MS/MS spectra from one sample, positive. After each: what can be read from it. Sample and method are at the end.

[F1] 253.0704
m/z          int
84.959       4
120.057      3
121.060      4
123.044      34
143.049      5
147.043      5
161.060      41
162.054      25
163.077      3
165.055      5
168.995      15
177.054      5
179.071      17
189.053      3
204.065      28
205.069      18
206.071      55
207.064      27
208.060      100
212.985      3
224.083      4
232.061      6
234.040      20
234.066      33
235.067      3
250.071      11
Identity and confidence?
Likely calcium adduct ion: CaC6H17N2O6+. Confidence 0.57. Retention 3.1 min.

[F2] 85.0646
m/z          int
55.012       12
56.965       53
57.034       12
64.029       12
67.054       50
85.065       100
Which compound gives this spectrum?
Likely formula C5H8O ([M+H]+, ion C5H9O+). Retention 3.2 min.

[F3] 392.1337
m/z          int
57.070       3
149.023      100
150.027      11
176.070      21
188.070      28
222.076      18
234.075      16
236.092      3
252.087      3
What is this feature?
Tentative formulas, best first: C19H22NO8+ (74% of fragment height). Assuming C19H22NO8+: assigned ions: 234.075 C12H12NO4+, 222.076 C11H12NO4+, 188.070 C11H10NO2+, 176.070 C10H10NO2+, 149.023 C8H5O3+. Retention 3.2 min.

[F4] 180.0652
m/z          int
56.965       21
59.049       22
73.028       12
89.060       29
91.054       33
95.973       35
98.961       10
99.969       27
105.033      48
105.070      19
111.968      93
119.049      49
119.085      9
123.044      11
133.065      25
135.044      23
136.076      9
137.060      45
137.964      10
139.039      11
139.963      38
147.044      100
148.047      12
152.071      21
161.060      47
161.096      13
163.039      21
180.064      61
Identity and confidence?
Likely formula C9H9NO3 ([M+H]+, ion C9H10NO3+). Retention 3.2 min.

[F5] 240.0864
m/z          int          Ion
59.049       15           C3H7O+
83.013       3
85.028       4
103.075      4            C5H11O2+
105.033      45           C7H5O+
115.039      5            C5H7O3+
135.044      11           C8H7O2+
139.039      12           C7H7O3+
149.023      4            C8H5O3+
151.039      15           C8H7O3+
152.070      100          C8H10NO2+
153.074      4
162.055      3
163.039      5            C9H7O3+
163.075      29           C10H11O2+
177.055      3
180.066      3
181.050      19           C9H9O4+
194.081      17           C10H12NO3+
198.076      19           C9H12NO4+
200.891      4
What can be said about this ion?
[M+H]+ of C11H13NO5; probably CC(=O)NC(Cc1ccc(O)c(O)c1)C(=O)O or a near isomer. Confidence 0.85. Retention 3.2 min.
Chance of each structure for C11H13NO5 [M+H]+: CC(=O)NC(Cc1ccc(O)c(O)c1)C(=O)O (0.47) | something else (0.53)

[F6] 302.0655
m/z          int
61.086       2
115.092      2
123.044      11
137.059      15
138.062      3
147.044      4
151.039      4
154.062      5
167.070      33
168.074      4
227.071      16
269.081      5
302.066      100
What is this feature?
Best ion formula, uncertain: C15H12NO6+. Retention 3.3 min.

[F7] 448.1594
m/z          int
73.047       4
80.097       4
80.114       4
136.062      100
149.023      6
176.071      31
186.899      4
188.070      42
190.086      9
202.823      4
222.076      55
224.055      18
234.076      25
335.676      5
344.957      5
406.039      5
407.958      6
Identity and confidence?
Fragments with one fitting formula: 136.062 C5H6N5+. Tentative formulas, best first: C21H23N5NaO5+ (69% of fragment height). Retention 3.3 min.

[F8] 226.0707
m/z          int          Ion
60.045       9            C2H6NO+
99.969       4
135.044      5            C8H7O2+
137.060      7            C8H9O2+
138.055      24           C7H8NO2+
139.039      3
143.959      5
152.071      13           C8H10NO2+
162.054      7            C9H8NO2+
163.039      6            C9H7O3+
167.034      100          C8H7O4+
168.037      5
179.053      4
179.070      6
180.065      3
184.060      16           C8H10NO4+
Best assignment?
[M+H]+ of C10H11NO5; best candidate, uncertain: 2-acetamido-2-(3,4-dihydroxyphenyl)acetic acid, CC(=O)NC(C(=O)O)c1ccc(O)c(O)c1. Likely class: Carboxylic acids and derivatives. Confidence 0.63. Retention 3.3 min.
Chance of each structure for C10H11NO5 [M+H]+: 2-acetamido-2-(3,4-dihydroxyphenyl)acetic acid, CC(=O)NC(C(=O)O)c1ccc(O)c(O)c1 (0.63) | something else (0.37)

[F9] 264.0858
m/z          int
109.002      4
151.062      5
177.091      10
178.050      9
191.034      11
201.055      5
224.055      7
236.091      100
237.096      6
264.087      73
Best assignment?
Neutral losses: CO to 236.091. Tentative formulas, best first: C13H14NO5+ (79% of fragment height). The first would be C13H13NO5 as [M+H]+. Assuming C13H14NO5+: fragment formulas: 236.091 C12H14NO4+, 224.055 C10H10NO5+, 201.055 C12H9O3+, 191.034 C10H7O4+, 178.050 C9H8NO3+, 177.091 C11H13O2+. Retention 3.3 min.

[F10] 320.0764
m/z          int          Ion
122.023      25           C6H4NO2+
135.044      8            C8H7O2+
137.059      6            C8H9O2+
139.039      44           C7H7O3+
140.034      100          C6H6NO3+
153.054      6            C8H9O3+
163.039      5            C9H7O3+
167.034      5            C8H7O4+
205.989      42
206.993      6
207.991      18
224.000      7
274.070      6            C14H12NO5+
What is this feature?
Best ion formula, uncertain: C15H14NO7+. Confidence 0.79. Retention 3.4 min.

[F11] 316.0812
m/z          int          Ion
149.060      2            C9H9O2+
270.076      50           C15H12NO4+
271.079      4
316.081      100          C16H14NO6+ precursor
Identity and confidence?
Best ion formula, uncertain: C16H14NO6+. Confidence 0.64. Retention 3.4 min.

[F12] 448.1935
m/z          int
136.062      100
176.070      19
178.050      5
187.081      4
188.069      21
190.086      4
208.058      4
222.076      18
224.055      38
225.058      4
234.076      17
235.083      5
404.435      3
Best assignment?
Fragments with one fitting formula: 136.062 C5H6N5+. Tentative formulas, best first: C19H26N7O6+ (93% of fragment height). Retention 3.4 min.

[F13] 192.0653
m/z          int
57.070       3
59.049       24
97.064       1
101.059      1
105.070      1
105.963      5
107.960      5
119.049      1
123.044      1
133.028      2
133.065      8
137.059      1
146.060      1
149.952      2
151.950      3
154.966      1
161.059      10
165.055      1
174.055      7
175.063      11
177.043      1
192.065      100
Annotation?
Best ion formula, uncertain: C10H10NO3+. Retention 3.4 min.

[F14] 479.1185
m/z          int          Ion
123.044      13           C7H7O2+
139.039      6            C7H7O3+
165.019      10           C8H5O4+
176.071      7
188.070      14
222.077      13
234.077      8
235.024      100          C11H7O6+
249.039      12           C12H9O6+
277.035      26           C13H9O7+
327.072      25           C14H15O9+
387.074      10
What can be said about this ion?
Best ion formula, uncertain: C22H23O12+. Confidence 0.90. Retention 3.5 min.

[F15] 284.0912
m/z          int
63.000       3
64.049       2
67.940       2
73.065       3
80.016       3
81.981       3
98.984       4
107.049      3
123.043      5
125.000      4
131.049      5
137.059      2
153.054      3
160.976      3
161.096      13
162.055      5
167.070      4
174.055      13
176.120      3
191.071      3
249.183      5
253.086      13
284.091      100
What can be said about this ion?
Likely formula C16H13NO4 ([M+H]+, ion C16H14NO4+). Retention 3.5 min.

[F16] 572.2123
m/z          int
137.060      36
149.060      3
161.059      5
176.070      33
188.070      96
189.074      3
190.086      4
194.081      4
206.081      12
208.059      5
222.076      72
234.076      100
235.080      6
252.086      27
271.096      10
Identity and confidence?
Tentative formulas, best first: C29H34NO11+ (92% of fragment height). Assuming C29H34NO11+: main product ions: 271.096 C16H15O4+, 252.086 C12H14NO5+, 234.076 C12H12NO4+, 222.076 C11H12NO4+, 208.059 C10H10NO4+, 206.081 C11H12NO3+, 190.086 C11H12NO2+, 188.070 C11H10NO2+, 176.070 C10H10NO2+, 161.059 C10H9O2+, 137.060 C8H9O2+. Retention 3.5 min.

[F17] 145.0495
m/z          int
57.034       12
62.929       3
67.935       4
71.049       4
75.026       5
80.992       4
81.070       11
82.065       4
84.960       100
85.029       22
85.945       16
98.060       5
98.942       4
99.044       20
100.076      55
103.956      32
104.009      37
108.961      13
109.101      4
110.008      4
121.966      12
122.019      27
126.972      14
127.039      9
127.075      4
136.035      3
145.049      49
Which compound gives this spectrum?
Best ion formula, uncertain: C6H9O4+. Much of the strong signal is not assigned to this ion. Retention 3.6 min.

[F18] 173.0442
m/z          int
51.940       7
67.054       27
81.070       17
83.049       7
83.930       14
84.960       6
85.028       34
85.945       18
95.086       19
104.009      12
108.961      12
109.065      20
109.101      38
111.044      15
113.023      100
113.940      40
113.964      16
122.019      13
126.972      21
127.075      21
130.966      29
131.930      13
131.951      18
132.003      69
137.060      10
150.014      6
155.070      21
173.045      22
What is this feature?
Best ion formula, uncertain: C7H9O5+. This spectrum alone may not be enough to confirm it. Much of the strong signal is not assigned to this ion. Retention 3.7 min.

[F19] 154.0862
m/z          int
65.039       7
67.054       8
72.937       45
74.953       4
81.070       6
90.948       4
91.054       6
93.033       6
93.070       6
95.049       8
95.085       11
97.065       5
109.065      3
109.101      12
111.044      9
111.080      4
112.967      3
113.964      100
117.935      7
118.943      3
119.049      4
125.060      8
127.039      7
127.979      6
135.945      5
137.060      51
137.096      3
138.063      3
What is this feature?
Likely formula C8H8O2 ([M+NH4]+, ion C8H12NO2+). Much of the strong signal is not assigned to this ion. Retention 3.8 min.

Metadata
The study covers: Aspergillaceae sp., Meruliaceae sp.
Mass spectrometer: Q Exactive Plus
Study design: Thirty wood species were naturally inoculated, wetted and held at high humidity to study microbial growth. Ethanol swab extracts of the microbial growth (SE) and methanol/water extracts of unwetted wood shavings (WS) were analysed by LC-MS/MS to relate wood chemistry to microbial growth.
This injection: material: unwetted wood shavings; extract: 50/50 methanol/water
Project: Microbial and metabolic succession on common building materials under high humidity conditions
